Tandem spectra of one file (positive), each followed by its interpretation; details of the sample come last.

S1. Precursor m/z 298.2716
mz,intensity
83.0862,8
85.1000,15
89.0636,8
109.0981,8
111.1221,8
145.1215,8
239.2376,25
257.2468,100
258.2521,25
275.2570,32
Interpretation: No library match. No confident formula. Small ions: 83.0862 C6H11+. RT = 7.7 min

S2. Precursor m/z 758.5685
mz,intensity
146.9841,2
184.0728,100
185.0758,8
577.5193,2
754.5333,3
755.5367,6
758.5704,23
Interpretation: A weak lead: PC 34:2, C42H80NO8P, [M+H]+. Estimated probability 0.53. RT = 7.7 min.
Assigned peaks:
  184.0728 = C5H15NO4P+
  758.5704 = C42H81NO8P+ precursor

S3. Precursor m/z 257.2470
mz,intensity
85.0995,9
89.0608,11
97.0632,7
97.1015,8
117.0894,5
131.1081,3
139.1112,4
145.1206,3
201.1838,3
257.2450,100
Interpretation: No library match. No confident formula. Neutral losses: C4H8 to 201.1838. Small ions: 97.1015 C7H13+. RT = 7.7 min

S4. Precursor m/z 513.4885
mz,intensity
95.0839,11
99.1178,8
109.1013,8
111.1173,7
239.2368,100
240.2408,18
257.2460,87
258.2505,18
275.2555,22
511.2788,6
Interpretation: Ion formula C32H65O4+; adduct and structure open. This scan alone may not settle the call. Estimated probability 0.95. RT = 7.7 min.
Assigned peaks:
  109.1013 = C8H13+
  111.1173 = C8H15+
  239.2368 = C16H31O+
  257.2460 = C16H33O2+

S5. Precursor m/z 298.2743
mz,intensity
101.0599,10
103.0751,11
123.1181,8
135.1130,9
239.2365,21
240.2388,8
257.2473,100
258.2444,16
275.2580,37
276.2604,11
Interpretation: Ion formula probably C18H36NO2+. Another ion of the same compound would help confirm this. Estimated probability 0.89. RT = 7.7 min.
Assigned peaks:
  101.0599 = C5H9O2+
  103.0751 = C5H11O2+
  239.2365 = C16H31O+
  257.2473 = C16H33O2+

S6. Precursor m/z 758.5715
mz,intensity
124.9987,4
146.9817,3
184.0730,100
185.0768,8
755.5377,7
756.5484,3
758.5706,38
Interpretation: A weak lead: PC 34:2, C42H80NO8P, [M+H]+. Estimated probability 0.53. RT = 7.7 min.
Assigned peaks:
  184.0730 = C5H15NO4P+
  758.5706 = C42H81NO8P+ precursor

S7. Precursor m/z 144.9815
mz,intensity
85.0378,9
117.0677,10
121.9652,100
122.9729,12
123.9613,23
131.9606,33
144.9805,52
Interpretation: Likely inorganic or metal-containing ion. Estimated probability 0.80. RT = 7.8 min

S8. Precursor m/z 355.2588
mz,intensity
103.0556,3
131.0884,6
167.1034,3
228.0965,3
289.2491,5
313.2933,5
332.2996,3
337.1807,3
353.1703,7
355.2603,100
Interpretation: Ion formula C22H36NaO2+; adduct and structure open. Another ion of the same compound would help confirm this. RT = 8.0 min

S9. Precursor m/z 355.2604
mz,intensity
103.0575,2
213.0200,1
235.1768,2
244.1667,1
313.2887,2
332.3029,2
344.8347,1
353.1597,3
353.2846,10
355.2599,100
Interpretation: Ion formula C22H36NaO2+; adduct and structure open. Another ion of the same compound would help confirm this. RT = 8.0 min

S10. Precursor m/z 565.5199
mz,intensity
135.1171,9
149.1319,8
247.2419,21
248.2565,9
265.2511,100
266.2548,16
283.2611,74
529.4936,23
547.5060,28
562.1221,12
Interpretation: Ion formula C36H69O4+; adduct and structure open. This scan alone may not settle the call. Estimated probability 0.98. RT = 8.0 min.
Assigned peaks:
  135.1171 = C10H15+
  149.1319 = C11H17+
  247.2419 = C18H31+
  265.2511 = C18H33O+
  283.2611 = C18H35O2+
  547.5060 = C36H67O3+

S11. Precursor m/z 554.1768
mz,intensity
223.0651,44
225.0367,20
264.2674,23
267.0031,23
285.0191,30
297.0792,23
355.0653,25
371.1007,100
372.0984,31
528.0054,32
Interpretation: Likely siloxane background ion. This scan alone may not settle the call. Estimated probability 0.93. RT = 8.0 min

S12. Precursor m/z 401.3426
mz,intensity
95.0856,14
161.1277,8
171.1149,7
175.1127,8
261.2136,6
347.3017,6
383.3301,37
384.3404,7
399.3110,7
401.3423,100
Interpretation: Ion formula probably C27H45O2+. RT = 8.1 min

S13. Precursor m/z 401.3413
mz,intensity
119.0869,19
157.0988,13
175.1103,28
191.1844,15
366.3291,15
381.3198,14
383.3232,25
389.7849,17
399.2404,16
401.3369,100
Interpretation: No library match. No confident formula. RT = 8.2 min

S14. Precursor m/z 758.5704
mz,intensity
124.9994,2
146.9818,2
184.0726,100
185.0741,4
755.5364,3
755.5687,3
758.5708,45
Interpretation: A weak lead: PC 34:2, C42H80NO8P, [M+H]+. Estimated probability 0.54. RT = 8.3 min.
Assigned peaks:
  184.0726 = C5H15NO4P+
  758.5708 = C42H81NO8P+ precursor

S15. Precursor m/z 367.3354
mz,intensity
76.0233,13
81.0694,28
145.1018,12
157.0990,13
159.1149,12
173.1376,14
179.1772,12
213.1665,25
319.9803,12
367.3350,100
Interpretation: Ion formula probably C27H43+. RT = 8.3 min

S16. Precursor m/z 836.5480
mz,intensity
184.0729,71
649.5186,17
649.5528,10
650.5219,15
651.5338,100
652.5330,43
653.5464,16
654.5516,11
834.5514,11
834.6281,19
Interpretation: Ion C46H79NO10P+, likely [M+H]+ of C46H78NO10P; structure open. This scan alone may not settle the call. Estimated probability 0.91. RT = 8.3 min.
Assigned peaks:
  184.0729 = C5H15NO4P+
  649.5528 = C44H73O3+
  653.5464 = C43H73O4+

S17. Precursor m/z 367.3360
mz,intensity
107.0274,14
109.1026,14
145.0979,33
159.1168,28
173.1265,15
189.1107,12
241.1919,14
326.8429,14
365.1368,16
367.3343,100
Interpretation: Ion formula probably C27H43+. This scan alone may not settle the call. RT = 8.3 min

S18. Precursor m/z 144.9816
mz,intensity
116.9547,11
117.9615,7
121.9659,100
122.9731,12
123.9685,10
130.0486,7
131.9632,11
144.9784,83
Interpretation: Likely inorganic or metal-containing ion. This scan alone may not settle the call. Estimated probability 0.77. RT = 8.3 min

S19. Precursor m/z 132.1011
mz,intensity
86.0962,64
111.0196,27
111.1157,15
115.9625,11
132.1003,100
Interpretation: Ion formula probably C6H14NO2+. Estimated probability 0.52. RT = 8.6 min.
Structure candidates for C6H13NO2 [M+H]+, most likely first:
  0.10 Leucine, CC(C)CC(N)C(=O)O
  0.90 other
Assigned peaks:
  86.0962 = C5H12N+
  132.1003 = C6H14NO2+ precursor

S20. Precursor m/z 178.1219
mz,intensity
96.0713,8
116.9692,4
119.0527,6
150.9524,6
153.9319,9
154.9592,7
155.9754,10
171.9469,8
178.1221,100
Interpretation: Ion formula probably C11H16NO+. This scan alone may not settle the call. RT = 8.7 min

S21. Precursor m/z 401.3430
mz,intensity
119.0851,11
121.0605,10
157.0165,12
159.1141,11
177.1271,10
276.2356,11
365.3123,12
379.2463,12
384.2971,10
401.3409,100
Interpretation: Ion formula probably C27H45O2+. This scan alone may not settle the call. RT = 8.7 min

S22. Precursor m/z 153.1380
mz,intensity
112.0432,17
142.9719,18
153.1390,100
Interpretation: Ion formula probably C9H17N2+. RT = 8.7 min

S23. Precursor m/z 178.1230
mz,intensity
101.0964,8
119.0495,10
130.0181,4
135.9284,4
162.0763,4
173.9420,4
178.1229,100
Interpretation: Ion formula C11H16NO+; adduct and structure open. This scan alone may not settle the call. Estimated probability 0.92. RT = 8.7 min.
Assigned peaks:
  101.0964 = C6H13O+
  119.0495 = C8H7O+
  178.1229 = C11H16NO+ precursor

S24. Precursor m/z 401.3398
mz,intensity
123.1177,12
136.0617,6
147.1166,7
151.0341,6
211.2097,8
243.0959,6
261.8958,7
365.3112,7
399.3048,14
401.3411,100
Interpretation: Ion formula probably C27H45O2+. This scan alone may not settle the call. RT = 8.7 min

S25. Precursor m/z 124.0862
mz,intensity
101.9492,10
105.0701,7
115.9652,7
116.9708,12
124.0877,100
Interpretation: Ion formula probably C6H10N3+. This scan alone may not settle the call. RT = 8.9 min

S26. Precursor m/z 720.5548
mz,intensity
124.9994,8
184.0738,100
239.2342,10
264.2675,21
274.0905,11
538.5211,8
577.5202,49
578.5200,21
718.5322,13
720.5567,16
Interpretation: Ion formula probably C39H79NO8P+. Estimated probability 0.86. RT = 8.9 min.
Assigned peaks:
  124.9994 = C2H6O4P+
  184.0738 = C5H15NO4P+
  264.2675 = C18H34N+
  538.5211 = C34H68NO3+
  577.5202 = C37H69O4+
  720.5567 = C39H79NO8P+ precursor

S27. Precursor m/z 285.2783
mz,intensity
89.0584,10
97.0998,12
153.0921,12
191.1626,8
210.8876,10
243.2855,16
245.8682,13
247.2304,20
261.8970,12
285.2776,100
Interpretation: Ion formula probably C18H37O2+. This scan alone may not settle the call. RT = 9.0 min

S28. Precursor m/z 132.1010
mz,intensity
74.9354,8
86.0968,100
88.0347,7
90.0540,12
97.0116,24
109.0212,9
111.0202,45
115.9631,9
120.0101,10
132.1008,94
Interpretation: [M+H]+ of C6H13NO2; a weak lead is Leucine, CC(C)CC(N)C(=O)O or something close to it. This scan alone may not settle the call. Estimated probability 0.57. RT = 9.2 min.
Structure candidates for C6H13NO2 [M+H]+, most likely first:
  0.57 Leucine, CC(C)CC(N)C(=O)O
  0.08 Isoleucine, CCC(C)C(N)C(=O)O
  0.35 other
Assigned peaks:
  86.0968 = C5H12N+
  90.0540 = C3H8NO2+
  132.1008 = C6H14NO2+ precursor

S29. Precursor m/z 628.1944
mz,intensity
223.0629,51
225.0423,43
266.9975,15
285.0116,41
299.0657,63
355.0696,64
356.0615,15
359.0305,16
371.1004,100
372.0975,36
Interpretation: Likely siloxane background ion. Estimated probability 0.95. RT = 9.3 min

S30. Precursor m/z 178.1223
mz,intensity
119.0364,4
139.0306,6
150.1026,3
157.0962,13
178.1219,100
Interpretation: Ion formula probably C11H16NO+. RT = 9.3 min

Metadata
Organism or sample type: Mus musculus
Acquired on: Bruker impact HD (Q-TOF)
Preparation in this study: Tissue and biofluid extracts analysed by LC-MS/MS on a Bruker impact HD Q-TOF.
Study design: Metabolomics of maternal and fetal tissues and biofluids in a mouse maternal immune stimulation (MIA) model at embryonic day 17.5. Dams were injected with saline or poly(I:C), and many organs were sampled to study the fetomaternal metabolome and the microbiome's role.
Time: embryonic day 17.5
Data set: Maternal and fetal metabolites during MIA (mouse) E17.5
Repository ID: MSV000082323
